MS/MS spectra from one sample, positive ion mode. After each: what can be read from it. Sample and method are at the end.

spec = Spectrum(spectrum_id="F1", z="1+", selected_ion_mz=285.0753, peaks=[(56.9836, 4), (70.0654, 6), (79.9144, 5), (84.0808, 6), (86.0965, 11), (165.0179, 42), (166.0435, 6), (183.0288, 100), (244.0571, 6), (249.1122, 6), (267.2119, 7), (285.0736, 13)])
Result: Low-mass fragments fit 86.0965 C5H12N+, 84.0808 C5H10N+, 70.0654 C4H8N+. No formula scored well. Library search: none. It comes off at 160 s.

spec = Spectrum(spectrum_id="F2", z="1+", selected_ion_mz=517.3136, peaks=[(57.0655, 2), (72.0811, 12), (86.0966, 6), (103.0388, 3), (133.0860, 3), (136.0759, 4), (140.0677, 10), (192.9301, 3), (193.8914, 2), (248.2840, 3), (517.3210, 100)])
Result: Low-mass fragments fit 136.0759 C8H10NO+, 133.0860 C6H13O3+, 103.0388 C4H7O3+, 86.0966 C5H12N+, 72.0811 C4H10N+. Often a marker: 136.0759 (tyrosine immonium), 133.0860 (polyethylene glycol unit), 86.0966 (leucine or isoleucine immonium); isomers are possible. No formula scored well. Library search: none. It comes off at 174 s.

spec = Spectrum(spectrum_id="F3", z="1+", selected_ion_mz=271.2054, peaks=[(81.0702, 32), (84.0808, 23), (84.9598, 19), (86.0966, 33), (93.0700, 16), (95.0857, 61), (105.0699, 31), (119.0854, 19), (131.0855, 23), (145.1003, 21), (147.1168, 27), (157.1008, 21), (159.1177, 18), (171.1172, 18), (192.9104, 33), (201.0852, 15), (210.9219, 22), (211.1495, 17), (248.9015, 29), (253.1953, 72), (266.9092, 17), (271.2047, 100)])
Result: Losses from the precursor: H2O to 253.1953. Low-mass fragments fit 171.1172 C13H15+, 157.1008 C12H13+, 147.1168 C11H15+, 131.0855 C10H11+, 119.0854 C9H11+, 105.0699 C8H9+, 95.0857 C7H11+, 93.0700 C7H9+, 81.0702 C6H9+. No formula scored well. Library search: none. It comes off at 163 s.

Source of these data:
Source: Rattus norvegicus
MS platform: maXis
Run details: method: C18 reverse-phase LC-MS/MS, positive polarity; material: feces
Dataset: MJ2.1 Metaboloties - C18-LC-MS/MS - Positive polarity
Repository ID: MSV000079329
